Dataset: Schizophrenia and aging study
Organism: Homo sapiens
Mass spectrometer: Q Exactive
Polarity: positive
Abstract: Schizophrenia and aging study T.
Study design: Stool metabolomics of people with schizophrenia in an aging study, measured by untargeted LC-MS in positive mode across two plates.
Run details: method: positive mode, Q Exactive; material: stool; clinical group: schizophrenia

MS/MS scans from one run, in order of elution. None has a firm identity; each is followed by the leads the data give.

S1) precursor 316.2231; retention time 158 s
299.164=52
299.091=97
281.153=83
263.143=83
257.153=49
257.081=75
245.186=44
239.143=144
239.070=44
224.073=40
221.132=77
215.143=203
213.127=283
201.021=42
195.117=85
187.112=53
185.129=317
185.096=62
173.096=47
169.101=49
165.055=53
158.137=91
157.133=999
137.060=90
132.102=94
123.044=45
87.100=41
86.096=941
Ion formula probably C15H30N3O4+. Estimated probability 0.53.
Peaks:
- 245.186: C12H25N2O3+ (loss of C3H5NO)
- 187.112: C13H15O+ (loss of C2H15N3O3)
- 185.129: C9H17N2O2+ (loss of C6H13NO2)
- 173.096: C12H13O+ (loss of C3H17N3O3)
- 169.101: C13H13+ (loss of C2H17N3O4)
- 165.055: C9H9O3+ (loss of C6H21N3O)
- 157.133: C8H17N2O+ (loss of C7H13NO3)
- 137.060: C8H9O2+ (loss of C7H21N3O2)
- 132.102: C6H14NO2+ (loss of C9H16N2O2)
- 123.044: C7H7O2+ (loss of C8H23N3O2)
- 86.096: C5H12N+
Chance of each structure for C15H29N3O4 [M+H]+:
- Ile-Ala-Ile, CCC(C)C(N)C(=O)NC(C)C(=O)NC(C(=O)O)C(C)CC 0.08
- Leu-Ala-Leu, CC(C)CC(N)C(=O)NC(C)C(=O)NC(CC(C)C)C(=O)O 0.05
- Ala-Leu-Leu, CC(C)CC(NC(=O)C(CC(C)C)NC(=O)C(C)N)C(=O)O 0.05
- Ala-Ile-Ile, CCC(C)C(NC(=O)C(NC(=O)C(C)N)C(C)CC)C(=O)O 0.05
- something else 0.77

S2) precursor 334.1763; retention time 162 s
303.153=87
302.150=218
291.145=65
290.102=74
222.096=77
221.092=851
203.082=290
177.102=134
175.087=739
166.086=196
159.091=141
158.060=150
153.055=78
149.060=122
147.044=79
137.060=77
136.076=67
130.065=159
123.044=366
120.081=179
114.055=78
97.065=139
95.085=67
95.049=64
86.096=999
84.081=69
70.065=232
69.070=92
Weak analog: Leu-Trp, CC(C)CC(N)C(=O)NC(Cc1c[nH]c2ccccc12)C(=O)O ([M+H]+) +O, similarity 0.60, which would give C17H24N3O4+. Candidate ion formulas, none certain: C17H24N3O4+ 0.49. Precursor loses CH4O to 302.150. Low-mass fragments fit 166.086 C9H12NO2+, 159.091 C10H11N2+, 153.055 C8H9O3+, 137.060 C8H9O2+, 136.076 C8H10NO+, 130.065 C9H8N+, 123.044 C7H7O2+, 120.081 C8H10N+, 114.055 C5H8NO2+, 97.065 C6H9O+, 95.085 C7H11+, 95.049 C6H7O+, 86.096 C5H12N+, 84.081 C5H10N+, 70.065 C4H8N+, 69.070 C5H9+.

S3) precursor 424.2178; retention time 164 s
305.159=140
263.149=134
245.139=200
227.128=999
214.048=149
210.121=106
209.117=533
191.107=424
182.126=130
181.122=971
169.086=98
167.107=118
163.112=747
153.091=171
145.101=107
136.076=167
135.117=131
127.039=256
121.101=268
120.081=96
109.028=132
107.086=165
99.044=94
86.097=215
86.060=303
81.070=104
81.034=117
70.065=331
Ion formula probably C18H34NO10+. Estimated probability 0.77.
Peaks:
- 305.159: C14H25O7+ (loss of C4H9NO3)
- 263.149: C12H23O6+ (loss of C6H11NO4)
- 245.139: C12H21O5+ (loss of C6H13NO5)
- 227.128: C12H19O4+ (loss of C6H15NO6)
- 214.048: C9H10O6+•
- 209.117: C12H17O3+
- 191.107: C12H15O2+
- 181.122: C11H17O2+
- 169.086: C9H13O3+
- 167.107: C10H15O2+
- 163.112: C11H15O+
- 153.091: C9H13O2+
- 145.101: C11H13+
- 135.117: C10H15+
- 127.039: C6H7O3+
- 121.101: C9H13+
- 109.028: C6H5O2+
- 107.086: C8H11+
- 99.044: C5H7O2+
- 81.070: C6H9+
- 81.034: C5H5O+

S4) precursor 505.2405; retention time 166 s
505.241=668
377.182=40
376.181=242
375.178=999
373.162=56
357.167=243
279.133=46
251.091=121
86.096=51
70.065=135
Low-mass fragments fit 86.096 C5H12N+, 70.065 C4H8N+.

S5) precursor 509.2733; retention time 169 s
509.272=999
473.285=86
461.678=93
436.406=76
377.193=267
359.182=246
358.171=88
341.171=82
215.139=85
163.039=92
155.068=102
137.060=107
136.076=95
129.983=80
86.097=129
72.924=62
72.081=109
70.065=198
Low-mass fragments fit 137.060 C8H9O2+, 86.097 C5H12N+, 72.081 C4H10N+, 70.065 C4H8N+.

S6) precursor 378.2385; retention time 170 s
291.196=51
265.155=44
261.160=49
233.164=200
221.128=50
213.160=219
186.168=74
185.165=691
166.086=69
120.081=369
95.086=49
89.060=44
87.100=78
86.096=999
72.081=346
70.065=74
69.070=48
Tentatively Val-Ile-Phe, CCC(C)C(NC(=O)C(N)C(C)C)C(=O)NC(Cc1ccccc1)C(=O)O or a related isomer (C20H31N3O4, [M+H]+). Class: Polypeptides. Estimated probability 0.52.
Peaks:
- 291.196: C18H27O3+ (loss of C2H5N3O)
- 265.155: C14H21N2O3+ (loss of C6H11NO)
- 261.160: C15H21N2O2+ (loss of C5H11NO2)
- 233.164: C14H21N2O+ (loss of C6H11NO3)
- 221.128: C12H17N2O2+ (loss of C8H15NO2)
- 213.160: C11H21N2O2+ (loss of C9H11NO2)
- 185.165: C10H21N2O+ (loss of C10H11NO3)
- 166.086: C9H12NO2+
- 120.081: C8H10N+
- 95.086: C7H11+
- 86.096: C5H12N+
- 72.081: C4H10N+
- 70.065: C4H8N+
- 69.070: C5H9+
Chance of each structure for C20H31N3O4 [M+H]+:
- Val-Leu-Phe, CC(C)CC(NC(=O)C(N)C(C)C)C(=O)NC(Cc1ccccc1)C(=O)O 0.19
- Val-Ile-Phe, CCC(C)C(NC(=O)C(N)C(C)C)C(=O)NC(Cc1ccccc1)C(=O)O 0.08
- something else 0.73

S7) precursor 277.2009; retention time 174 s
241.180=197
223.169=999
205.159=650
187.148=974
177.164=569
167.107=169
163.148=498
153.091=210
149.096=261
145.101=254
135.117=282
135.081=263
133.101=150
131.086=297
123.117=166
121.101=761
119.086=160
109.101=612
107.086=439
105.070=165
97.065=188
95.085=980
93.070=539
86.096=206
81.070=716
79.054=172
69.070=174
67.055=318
Precursor loses 2 H2O to 241.180, 3 H2O to 223.169. Low-mass fragments fit 86.096 C5H12N+, 69.070 C5H9+, 67.055 C5H7+.

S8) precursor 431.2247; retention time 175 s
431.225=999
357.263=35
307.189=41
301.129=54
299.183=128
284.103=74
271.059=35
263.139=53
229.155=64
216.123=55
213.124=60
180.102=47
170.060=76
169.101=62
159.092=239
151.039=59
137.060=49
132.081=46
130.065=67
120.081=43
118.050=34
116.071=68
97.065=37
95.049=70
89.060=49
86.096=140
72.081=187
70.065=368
Candidate ion formulas, none certain: C17H31N6O7+ 0.12. Precursor loses C5H8O4 to 299.183. Low-mass fragments fit 169.101 C13H13+, 159.092 C10H11N2+, 137.060 C8H9O2+, 132.081 C9H10N+, 130.065 C9H8N+, 120.081 C8H10N+, 118.050 C4H8NO3+, 116.071 C5H10NO2+, 97.065 C6H9O+, 95.049 C6H7O+, 89.060 C4H9O2+, 86.096 C5H12N+, 72.081 C4H10N+, 70.065 C4H8N+.

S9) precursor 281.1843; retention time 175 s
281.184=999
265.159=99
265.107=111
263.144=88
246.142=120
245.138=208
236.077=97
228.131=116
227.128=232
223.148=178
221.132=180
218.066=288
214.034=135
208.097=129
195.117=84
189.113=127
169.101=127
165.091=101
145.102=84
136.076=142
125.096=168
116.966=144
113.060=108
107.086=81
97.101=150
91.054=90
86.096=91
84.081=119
Low-mass fragments fit 165.091 C10H13O2+, 125.096 C8H13O+, 113.060 C6H9O2+, 107.086 C8H11+, 97.101 C7H13+, 91.054 C7H7+, 86.096 C5H12N+, 84.081 C5H10N+.

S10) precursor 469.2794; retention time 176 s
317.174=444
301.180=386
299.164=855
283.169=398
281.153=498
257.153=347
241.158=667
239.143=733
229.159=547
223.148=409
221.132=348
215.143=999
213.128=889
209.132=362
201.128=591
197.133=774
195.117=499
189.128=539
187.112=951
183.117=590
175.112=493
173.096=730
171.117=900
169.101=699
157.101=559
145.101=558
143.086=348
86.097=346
Low-mass fragments fit 171.117 C13H15+, 169.101 C13H13+, 157.101 C12H13+, 145.101 C11H13+, 143.086 C11H11+, 86.097 C5H12N+.

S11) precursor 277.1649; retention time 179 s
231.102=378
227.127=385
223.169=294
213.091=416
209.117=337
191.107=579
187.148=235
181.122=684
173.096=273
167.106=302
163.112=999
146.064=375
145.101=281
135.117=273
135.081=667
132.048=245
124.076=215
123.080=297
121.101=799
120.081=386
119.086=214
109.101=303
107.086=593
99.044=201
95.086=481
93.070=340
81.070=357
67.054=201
Low-mass fragments fit 124.076 C7H10NO+, 120.081 C8H10N+, 109.101 C8H13+, 99.044 C5H7O2+, 95.086 C7H11+, 81.070 C6H9+, 67.054 C5H7+.

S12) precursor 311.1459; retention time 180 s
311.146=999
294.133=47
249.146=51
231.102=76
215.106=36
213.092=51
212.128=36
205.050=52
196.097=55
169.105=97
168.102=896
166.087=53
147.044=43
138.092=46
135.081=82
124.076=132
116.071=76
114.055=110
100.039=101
Low-mass fragments fit 168.102 C9H14NO2+, 135.081 C9H11O+, 116.071 C5H10NO2+, 114.055 C5H8NO2+, 100.039 C4H6NO2+.

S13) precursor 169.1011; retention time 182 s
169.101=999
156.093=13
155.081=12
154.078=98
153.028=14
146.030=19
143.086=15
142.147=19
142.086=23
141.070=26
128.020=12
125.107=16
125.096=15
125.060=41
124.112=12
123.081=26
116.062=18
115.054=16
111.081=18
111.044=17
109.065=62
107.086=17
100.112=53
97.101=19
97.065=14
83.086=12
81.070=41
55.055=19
Ion formula probably C13H13+.

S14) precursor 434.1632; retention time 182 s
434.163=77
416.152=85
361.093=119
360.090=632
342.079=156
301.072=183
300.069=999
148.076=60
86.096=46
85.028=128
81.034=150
Candidate ion formulas, none certain: C22H28NO6S+ 0.44. Low-mass fragments fit 85.028 C4H5O2+, 81.034 C5H5O+.

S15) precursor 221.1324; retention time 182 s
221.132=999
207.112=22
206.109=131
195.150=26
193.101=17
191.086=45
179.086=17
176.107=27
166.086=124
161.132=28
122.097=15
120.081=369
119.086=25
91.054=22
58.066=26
Low-mass fragments fit 91.054 C7H7+, 58.066 C3H8N+.

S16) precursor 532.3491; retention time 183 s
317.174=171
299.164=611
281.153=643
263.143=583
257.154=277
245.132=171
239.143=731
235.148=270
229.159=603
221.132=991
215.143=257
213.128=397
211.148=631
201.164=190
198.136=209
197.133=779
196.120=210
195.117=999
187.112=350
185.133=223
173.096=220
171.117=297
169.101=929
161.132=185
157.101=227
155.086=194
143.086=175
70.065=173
Candidate ion formulas, none certain: C27H50NO9+ 0.10. Low-mass fragments fit 171.117 C13H15+, 169.101 C13H13+, 161.132 C12H17+, 157.101 C12H13+, 155.086 C12H11+, 143.086 C11H11+, 70.065 C4H8N+.

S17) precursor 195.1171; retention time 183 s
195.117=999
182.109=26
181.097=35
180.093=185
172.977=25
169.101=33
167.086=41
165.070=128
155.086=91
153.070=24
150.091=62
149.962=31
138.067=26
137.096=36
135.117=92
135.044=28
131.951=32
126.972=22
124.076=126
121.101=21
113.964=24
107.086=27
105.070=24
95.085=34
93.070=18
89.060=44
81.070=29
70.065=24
Precursor loses C2H4 to 167.086, C3H6 to 153.070. Low-mass fragments fit 169.101 C13H13+, 167.086 C13H11+, 155.086 C12H11+, 89.060 C4H9O2+.

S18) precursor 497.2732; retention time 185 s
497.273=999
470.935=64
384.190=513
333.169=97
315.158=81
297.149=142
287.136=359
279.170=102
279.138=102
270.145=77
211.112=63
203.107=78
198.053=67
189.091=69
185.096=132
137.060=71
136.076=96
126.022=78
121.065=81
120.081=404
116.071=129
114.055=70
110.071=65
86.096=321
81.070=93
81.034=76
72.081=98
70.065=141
Ion formula probably C25H38N4NaO5+. Estimated probability 0.69.
Peaks:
- 497.273: precursor
- 384.190: C19H27N3NaO4+ (loss of C6H11NO)
- 297.149: C19H21O3+
- 287.136: C14H20N2NaO3+
- 279.170: C15H23N2O3+
- 279.138: C19H19O2+
- 270.145: C12H20N3O4+
- 211.112: C15H15O+
- 203.107: C13H15O2+
- 189.091: C12H13O2+
- 185.096: C13H13O+
- 137.060: C8H9O2+
- 136.076: C8H10NO+
- 121.065: C8H9O+
- 120.081: C8H10N+
- 116.071: C5H10NO2+
- 114.055: C5H8NO2+
- 110.071: C5H8N3+
- 86.096: C5H12N+
- 81.070: C6H9+
- 81.034: C5H5O+
- 72.081: C4H10N+
- 70.065: C4H8N+

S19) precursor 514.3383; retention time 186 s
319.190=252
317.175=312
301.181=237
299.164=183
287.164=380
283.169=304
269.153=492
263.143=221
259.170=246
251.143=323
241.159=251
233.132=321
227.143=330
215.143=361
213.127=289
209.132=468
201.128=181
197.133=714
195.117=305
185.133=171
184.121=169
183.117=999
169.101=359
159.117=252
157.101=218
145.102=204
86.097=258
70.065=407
Low-mass fragments fit 169.101 C13H13+, 159.117 C12H15+, 157.101 C12H13+, 145.102 C11H13+, 86.097 C5H12N+, 70.065 C4H8N+.
